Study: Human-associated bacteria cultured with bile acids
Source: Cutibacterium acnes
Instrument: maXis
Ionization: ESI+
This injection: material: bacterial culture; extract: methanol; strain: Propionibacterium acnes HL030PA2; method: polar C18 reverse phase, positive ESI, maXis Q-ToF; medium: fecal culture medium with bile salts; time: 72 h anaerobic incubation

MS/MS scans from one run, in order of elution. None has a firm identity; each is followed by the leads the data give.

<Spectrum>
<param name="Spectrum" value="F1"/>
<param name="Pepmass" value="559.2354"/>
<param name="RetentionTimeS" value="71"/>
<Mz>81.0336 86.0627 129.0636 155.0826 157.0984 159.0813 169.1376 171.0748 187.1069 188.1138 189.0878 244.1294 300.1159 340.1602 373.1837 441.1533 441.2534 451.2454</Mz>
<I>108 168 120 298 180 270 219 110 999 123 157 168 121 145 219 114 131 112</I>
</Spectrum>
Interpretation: Fragments with one fitting formula: 81.0336 C5H5O+.

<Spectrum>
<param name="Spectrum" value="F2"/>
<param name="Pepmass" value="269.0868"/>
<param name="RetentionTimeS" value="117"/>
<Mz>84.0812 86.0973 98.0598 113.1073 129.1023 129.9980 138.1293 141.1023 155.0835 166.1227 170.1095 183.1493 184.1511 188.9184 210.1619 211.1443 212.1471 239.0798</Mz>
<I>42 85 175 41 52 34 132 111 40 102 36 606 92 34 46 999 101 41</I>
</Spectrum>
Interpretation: Unknown.

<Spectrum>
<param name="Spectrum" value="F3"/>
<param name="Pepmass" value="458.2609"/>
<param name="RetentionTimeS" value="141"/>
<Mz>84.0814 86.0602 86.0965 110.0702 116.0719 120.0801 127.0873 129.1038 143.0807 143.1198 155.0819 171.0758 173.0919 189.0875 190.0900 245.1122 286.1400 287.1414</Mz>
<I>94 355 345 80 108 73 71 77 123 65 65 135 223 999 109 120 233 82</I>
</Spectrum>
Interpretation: Likely formula C20H35N5O7 ([M+H]+, ion C20H36N5O7+). Likely class: Carboxylic acids and derivatives. A better scan would help confirm this.
Annotated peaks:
- m/z 286.1400 C12H20N3O5+ (loss of C8H16N2O2)
- m/z 245.1122 C10H17N2O5+
- m/z 189.0875 C7H13N2O4+
- m/z 173.0919 C7H13N2O3+
- m/z 171.0758 C7H11N2O3+
- m/z 155.0819 C7H11N2O2+
- m/z 143.0807 C6H11N2O2+
- m/z 127.0873 C6H11N2O+
- m/z 120.0801 C8H10N+
- m/z 110.0702 C5H8N3+
- m/z 86.0965 C5H12N+
- m/z 86.0602 C4H8NO+
- m/z 84.0814 C5H10N+

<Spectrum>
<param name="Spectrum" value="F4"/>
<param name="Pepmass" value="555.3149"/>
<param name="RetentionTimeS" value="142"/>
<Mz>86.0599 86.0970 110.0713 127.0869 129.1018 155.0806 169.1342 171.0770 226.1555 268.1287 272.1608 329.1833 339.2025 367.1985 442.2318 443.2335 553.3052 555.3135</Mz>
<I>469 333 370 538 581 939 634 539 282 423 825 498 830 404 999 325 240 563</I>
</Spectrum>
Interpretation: Fragments with one fitting formula: 169.1342 C9H17N2O+, 127.0869 C6H11N2O+, 86.0970 C5H12N+, 86.0599 C4H8NO+. Possible markers: 86.0970 (leucine or isoleucine immonium).

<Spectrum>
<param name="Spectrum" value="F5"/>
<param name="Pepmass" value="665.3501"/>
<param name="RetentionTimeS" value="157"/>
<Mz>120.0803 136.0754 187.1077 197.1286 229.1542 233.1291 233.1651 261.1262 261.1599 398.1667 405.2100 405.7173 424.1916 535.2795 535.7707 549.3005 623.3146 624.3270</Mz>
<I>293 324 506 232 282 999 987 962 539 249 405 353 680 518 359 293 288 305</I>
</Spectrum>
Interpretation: Fragments with one fitting formula: 120.0803 C8H10N+. Possible markers: 120.0803 (phenylalanine immonium). Tentative formulas, best first: C30H53N2O14+, score 0.10.

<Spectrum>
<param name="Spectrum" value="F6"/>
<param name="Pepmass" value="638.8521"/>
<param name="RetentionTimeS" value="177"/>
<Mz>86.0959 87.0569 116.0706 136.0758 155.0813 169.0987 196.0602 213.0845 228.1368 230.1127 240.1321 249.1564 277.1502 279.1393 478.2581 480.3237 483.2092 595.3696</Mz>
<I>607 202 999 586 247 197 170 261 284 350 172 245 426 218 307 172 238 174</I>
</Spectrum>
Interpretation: Fragments with one fitting formula: 136.0758 C8H10NO+, 116.0706 C5H10NO2+, 86.0959 C5H12N+. Possible markers: 136.0758 (tyrosine immonium), 86.0959 (leucine or isoleucine immonium).

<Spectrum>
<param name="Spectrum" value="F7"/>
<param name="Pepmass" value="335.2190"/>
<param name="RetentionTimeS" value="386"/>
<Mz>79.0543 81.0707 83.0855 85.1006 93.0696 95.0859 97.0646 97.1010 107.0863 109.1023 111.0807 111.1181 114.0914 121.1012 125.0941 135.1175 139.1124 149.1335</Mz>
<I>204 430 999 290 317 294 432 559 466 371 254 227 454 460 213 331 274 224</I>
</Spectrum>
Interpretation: Fragments with one fitting formula: 139.1124 C9H15O+, 135.1175 C10H15+, 121.1012 C9H13+, 114.0914 C6H12NO+, 111.0807 C7H11O+, 107.0863 C8H11+, 97.1010 C7H13+, 95.0859 C7H11+, 93.0696 C7H9+, 85.1006 C6H13+, 83.0855 C6H11+, 81.0707 C6H9+, 79.0543 C6H7+.

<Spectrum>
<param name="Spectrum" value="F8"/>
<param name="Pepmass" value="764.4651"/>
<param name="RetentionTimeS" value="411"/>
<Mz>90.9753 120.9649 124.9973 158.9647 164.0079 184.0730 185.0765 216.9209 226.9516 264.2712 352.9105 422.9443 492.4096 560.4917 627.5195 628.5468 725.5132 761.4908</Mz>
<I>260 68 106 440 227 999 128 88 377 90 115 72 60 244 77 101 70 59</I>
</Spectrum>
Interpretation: Tentative composition C45H67NO7P+. Much of the strong signal is not assigned to this ion.
